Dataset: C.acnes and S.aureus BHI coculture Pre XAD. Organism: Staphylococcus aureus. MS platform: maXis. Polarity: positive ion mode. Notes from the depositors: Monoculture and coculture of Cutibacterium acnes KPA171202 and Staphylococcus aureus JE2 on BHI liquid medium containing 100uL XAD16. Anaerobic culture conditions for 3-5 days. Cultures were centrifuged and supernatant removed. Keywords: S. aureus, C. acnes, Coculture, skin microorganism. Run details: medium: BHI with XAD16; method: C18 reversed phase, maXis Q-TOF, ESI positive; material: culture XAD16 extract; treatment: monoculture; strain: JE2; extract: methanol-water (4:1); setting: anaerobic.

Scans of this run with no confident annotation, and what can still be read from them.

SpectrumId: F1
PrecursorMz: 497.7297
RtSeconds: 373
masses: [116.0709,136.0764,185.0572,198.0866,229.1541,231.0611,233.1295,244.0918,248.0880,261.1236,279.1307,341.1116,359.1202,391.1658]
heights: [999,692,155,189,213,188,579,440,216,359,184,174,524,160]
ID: Low-mass fragments fit 136.0764 C8H10NO+, 116.0709 C5H10NO2+. No formula scored well. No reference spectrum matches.

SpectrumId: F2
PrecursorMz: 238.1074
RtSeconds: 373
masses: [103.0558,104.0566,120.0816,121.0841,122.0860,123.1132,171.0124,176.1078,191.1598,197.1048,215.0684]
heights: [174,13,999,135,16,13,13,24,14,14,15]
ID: Tentatively N-lactoyl-phenylalanine, CC(O)C(=O)NC(Cc1ccccc1)C(=O)O (C12H15NO4, [M+H]+). This spectrum alone may not be enough to confirm it. (p = 0.55).
Peak formulas, by exact mass: 120.0816 C8H10N+
Possible structures for C12H15NO4 [M+H]+ (probability): 55% N-lactoyl-phenylalanine, CC(O)C(=O)NC(Cc1ccccc1)C(=O)O; 45% something else

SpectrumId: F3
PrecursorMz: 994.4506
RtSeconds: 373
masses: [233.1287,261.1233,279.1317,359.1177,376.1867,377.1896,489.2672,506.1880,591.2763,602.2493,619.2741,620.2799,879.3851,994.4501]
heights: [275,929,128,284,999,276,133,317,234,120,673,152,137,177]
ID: Best ion formula, uncertain: C47H64N9O15+. (p = 0.61).
Peak formulas, by exact mass: 994.4501 precursor; 879.3851 C42H55N8O13+; 279.1317 C10H15N8O2+; 261.1233 C14H17N2O3+; 233.1287 C13H17N2O2+

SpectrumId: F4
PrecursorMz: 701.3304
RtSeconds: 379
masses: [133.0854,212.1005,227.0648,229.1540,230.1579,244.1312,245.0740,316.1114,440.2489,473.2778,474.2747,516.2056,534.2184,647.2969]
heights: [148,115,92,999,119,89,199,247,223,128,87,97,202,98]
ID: Formula candidates: C40H44F3N4O4+ 0.56. The first would be C40H43F3N4O4 as [M+H]+. Assuming C40H44F3N4O4+: peaks explained: 244.1312 C13H17F3N+, 229.1540 C11H21N2O3+, 227.0648 C7H10F3N2O3+. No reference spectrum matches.

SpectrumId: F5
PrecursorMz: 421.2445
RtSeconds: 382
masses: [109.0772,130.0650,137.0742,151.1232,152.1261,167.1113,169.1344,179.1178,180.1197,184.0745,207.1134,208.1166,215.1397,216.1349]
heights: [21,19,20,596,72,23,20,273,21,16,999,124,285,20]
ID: C21H33N4O5+; most likely C21H32N4O5 as [M+H]+. No structure assigned. Likely class: Carboxylic acids and derivatives. (p = 0.82).
Peak formulas, by exact mass: 215.1397 C10H19N2O3+; 207.1134 C11H15N2O2+; 179.1178 C10H15N2O+; 151.1232 C9H15N2+

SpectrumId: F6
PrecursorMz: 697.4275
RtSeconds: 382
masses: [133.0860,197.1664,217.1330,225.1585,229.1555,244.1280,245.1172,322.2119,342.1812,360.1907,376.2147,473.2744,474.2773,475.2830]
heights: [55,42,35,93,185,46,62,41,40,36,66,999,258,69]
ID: C37H57N6O7+; most likely C37H56N6O7 as [M+H]+. No structure assigned. Likely class: Polypeptides. A better scan would help confirm this. (p = 0.88).
Peak formulas, by exact mass: 322.2119 C17H28N3O3+; 245.1172 C15H17O3+; 229.1555 C11H21N2O3+

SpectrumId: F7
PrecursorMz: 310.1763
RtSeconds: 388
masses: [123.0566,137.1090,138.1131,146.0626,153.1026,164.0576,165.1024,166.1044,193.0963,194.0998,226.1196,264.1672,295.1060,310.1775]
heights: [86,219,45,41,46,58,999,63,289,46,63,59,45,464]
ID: C15H24N3O4+; most likely C15H23N3O4 as [M+H]+. No structure assigned. Likely class: Carboxylic acids and derivatives. (p = 0.83).
Peak formulas, by exact mass: 310.1775 precursor; 226.1196 C10H16N3O3+ loss of C5H8O; 193.0963 C10H13N2O2+; 165.1024 C9H13N2O+; 153.1026 C8H13N2O+

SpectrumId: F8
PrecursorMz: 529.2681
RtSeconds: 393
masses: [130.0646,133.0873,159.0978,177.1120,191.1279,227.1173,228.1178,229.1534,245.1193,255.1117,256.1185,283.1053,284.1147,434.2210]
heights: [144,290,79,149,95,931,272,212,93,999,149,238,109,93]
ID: Low-mass fragments fit 130.0646 C9H8N+. No formula scored well. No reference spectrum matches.

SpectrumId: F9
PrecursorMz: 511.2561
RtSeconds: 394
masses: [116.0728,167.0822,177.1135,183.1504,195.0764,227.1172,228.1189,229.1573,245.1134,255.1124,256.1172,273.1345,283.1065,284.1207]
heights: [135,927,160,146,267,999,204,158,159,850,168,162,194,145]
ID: C27H35N4O6+; most likely C27H34N4O6 as [M+H]+. No structure assigned. A better scan would help confirm this. (p = 0.85).
Peak formulas, by exact mass: 284.1207 C21H16O+•; 283.1065 C16H15N2O3+; 255.1124 C15H15N2O2+; 245.1134 C10H17N2O5+; 229.1573 C14H19N3+•; 227.1172 C14H15N2O+; 195.0764 C9H11N2O3+; 183.1504 C10H19N2O+; 167.0822 C8H11N2O2+

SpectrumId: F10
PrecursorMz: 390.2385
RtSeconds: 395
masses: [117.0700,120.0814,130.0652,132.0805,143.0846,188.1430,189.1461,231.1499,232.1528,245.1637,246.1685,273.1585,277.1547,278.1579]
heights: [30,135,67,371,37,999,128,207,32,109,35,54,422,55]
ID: Best ion formula, uncertain: C21H32N3O4+. (p = 0.78).
Peak formulas, by exact mass: 277.1547 C15H21N2O3+; 273.1585 C16H21N2O2+; 245.1637 C15H21N2O+; 231.1499 C14H19N2O+; 188.1430 C13H18N+; 132.0805 C9H10N+; 130.0652 C9H8N+; 120.0814 C8H10N+

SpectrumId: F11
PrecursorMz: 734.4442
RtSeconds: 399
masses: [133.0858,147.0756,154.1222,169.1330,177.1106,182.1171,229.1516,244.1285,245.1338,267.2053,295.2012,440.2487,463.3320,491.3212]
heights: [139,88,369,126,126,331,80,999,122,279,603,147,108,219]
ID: C36H60N7O9+; most likely C36H59N7O9 as [M+H]+. No structure assigned. (p = 0.77).
Peak formulas, by exact mass: 463.3320 C30H43N2O2+; 295.2012 C16H27N2O3+; 244.1285 C10H18N3O4+; 182.1171 C10H16NO2+; 169.1330 C9H17N2O+; 154.1222 C9H16NO+; 147.0756 C5H11N2O3+

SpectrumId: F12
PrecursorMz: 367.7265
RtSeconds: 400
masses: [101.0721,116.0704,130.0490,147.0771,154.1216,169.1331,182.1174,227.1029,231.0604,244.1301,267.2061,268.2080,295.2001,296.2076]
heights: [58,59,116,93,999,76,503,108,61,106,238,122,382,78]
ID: Low-mass fragments fit 130.0490 C5H8NO3+, 116.0704 C5H10NO2+. No formula scored well. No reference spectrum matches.

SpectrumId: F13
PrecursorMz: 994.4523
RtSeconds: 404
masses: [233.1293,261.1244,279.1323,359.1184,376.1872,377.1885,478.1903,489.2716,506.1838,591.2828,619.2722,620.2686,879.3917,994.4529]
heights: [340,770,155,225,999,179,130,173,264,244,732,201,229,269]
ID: Best ion formula, uncertain: C47H64N9O15+. (p = 0.61).
Peak formulas, by exact mass: 994.4529 precursor; 279.1323 C10H15N8O2+; 261.1244 C14H17N2O3+; 233.1293 C13H17N2O2+

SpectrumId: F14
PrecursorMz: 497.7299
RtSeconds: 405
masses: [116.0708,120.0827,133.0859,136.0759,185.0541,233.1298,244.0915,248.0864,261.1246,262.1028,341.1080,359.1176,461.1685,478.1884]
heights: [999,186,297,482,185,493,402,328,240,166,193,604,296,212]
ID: Low-mass fragments fit 136.0759 C8H10NO+, 116.0708 C5H10NO2+. No formula scored well. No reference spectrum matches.

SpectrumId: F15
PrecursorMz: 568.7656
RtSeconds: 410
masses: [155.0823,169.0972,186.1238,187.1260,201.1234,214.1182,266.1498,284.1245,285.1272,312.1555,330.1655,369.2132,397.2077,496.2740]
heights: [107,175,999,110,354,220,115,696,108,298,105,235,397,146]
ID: No formula scored well. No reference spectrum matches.

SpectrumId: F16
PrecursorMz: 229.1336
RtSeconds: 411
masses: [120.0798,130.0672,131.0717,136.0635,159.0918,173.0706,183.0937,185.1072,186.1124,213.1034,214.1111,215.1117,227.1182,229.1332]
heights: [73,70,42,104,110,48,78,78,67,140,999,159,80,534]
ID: Tentatively Aureusimine B, CC(C)c1ncc(Cc2ccccc2)[nH]c1=O (C14H16N2O, [M+H]+). (p = 0.69).
Peak formulas, by exact mass: 229.1332 precursor; 214.1111 C13H14N2O+•; 213.1034 C13H13N2O+ loss of CH4; 185.1072 C12H13N2+ loss of C2H4O; 173.0706 C10H9N2O+ loss of C4H8; 159.0918 C10H11N2+ loss of C4H6O; 136.0635 C7H8N2O+•
Possible structures for C14H16N2O [M+H]+ (probability): 69% Aureusimine B, CC(C)c1ncc(Cc2ccccc2)[nH]c1=O; 31% something else

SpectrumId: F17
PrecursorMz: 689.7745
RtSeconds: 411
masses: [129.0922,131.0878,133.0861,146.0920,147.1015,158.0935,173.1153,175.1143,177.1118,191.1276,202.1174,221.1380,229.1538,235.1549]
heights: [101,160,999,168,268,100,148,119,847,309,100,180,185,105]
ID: Low-mass fragments fit 146.0920 C5H12N3O2+. No formula scored well. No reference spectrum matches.

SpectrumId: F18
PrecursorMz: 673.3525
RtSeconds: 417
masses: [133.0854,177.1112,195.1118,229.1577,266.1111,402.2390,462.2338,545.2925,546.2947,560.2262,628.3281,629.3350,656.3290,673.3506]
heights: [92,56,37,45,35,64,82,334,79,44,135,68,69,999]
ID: C31H50N6NaO9+; most likely C31H50N6O9 as [M+Na]+. No structure assigned. (p = 0.73).
Peak formulas, by exact mass: 673.3506 precursor; 656.3290 C31H47N5NaO9+ loss of NH3; 628.3281 C30H47N5NaO8+ loss of CH3NO

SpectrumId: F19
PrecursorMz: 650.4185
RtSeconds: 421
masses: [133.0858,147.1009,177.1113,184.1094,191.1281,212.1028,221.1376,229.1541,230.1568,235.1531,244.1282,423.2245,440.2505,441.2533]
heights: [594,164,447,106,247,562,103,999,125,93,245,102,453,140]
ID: No formula scored well. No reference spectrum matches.

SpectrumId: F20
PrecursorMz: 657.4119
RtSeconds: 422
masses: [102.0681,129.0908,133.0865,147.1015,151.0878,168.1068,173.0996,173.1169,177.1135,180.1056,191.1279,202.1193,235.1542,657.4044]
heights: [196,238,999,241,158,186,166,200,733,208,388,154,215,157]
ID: Low-mass fragments fit 133.0865 C6H13O3+. No formula scored well. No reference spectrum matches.

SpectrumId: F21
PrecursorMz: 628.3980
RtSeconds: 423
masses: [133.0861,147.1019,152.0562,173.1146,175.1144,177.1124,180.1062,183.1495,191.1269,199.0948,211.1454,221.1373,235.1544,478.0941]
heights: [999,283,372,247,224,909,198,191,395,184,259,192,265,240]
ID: Low-mass fragments fit 147.1019 C7H15O3+, 133.0861 C6H13O3+. No formula scored well. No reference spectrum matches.

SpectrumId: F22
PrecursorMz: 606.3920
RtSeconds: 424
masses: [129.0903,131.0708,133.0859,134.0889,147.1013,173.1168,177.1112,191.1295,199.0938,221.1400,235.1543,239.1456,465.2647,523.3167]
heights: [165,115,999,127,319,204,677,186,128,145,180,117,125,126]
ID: Low-mass fragments fit 131.0708 C6H11O3+. No formula scored well. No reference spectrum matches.

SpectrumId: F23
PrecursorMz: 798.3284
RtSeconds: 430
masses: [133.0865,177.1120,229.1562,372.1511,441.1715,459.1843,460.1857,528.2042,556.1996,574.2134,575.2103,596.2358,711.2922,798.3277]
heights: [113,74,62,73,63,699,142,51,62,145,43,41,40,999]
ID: C35H49N7NaO13+; most likely C35H49N7O13 as [M+Na]+. No structure assigned. This ion alone may not settle the call. (p = 0.88).
Peak formulas, by exact mass: 798.3277 precursor; 711.2922 C32H44N6NaO11+ loss of C3H5NO2; 229.1562 C14H22NaO+; 133.0865 C6H13O3+

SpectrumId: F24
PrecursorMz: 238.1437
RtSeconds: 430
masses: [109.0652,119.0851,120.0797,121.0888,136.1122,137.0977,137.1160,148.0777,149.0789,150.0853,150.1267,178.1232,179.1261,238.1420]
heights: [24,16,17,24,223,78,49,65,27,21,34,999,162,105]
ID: C13H20NO3+; most likely C13H19NO3 as [M+H]+. No structure assigned. A better scan would help confirm this. (p = 0.83).
Peak formulas, by exact mass: 238.1420 precursor; 178.1232 C11H16NO+ loss of C2H4O2; 136.1122 C9H14N+

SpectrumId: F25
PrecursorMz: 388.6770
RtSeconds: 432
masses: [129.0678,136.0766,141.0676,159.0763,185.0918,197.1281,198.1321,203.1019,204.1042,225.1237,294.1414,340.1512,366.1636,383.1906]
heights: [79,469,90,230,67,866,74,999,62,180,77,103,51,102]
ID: Low-mass fragments fit 159.0763 C6H11N2O3+, 136.0766 C8H10NO+. No formula scored well. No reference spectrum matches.

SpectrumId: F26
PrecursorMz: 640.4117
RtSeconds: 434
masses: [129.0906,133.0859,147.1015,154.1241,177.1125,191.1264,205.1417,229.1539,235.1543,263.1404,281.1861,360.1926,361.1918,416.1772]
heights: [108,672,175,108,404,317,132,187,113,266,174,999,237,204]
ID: No formula scored well. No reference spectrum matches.

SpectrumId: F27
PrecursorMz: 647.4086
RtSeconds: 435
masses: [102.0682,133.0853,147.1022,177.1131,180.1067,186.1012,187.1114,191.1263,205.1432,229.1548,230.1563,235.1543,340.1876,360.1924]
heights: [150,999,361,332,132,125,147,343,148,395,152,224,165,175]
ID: Low-mass fragments fit 147.1022 C7H15O3+. No formula scored well. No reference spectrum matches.

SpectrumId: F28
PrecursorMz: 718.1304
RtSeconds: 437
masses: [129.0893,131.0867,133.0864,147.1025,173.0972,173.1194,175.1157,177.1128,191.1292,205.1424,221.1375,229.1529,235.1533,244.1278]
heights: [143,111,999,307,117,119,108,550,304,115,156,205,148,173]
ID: Low-mass fragments fit 147.1025 C7H15O3+, 133.0864 C6H13O3+. No formula scored well. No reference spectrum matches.

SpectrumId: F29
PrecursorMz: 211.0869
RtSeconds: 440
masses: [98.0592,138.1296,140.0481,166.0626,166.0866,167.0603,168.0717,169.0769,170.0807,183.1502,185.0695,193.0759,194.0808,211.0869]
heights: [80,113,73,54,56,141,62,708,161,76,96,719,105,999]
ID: Tentatively 1-acetyl beta carboline, CC(=O)c1nccc2c1[nH]c1ccccc12 (C13H10N2O, [M+H]+). This spectrum alone may not be enough to confirm it. (p = 0.56).
Peak formulas, by exact mass: 211.0869 precursor; 193.0759 C13H9N2+ loss of H2O; 169.0769 C11H9N2+ loss of C2H2O; 167.0603 C11H7N2+ loss of C2H4O
Possible structures for C13H10N2O [M+H]+ (probability): 56% 1-acetyl beta carboline, CC(=O)c1nccc2c1[nH]c1ccccc12; 44% something else
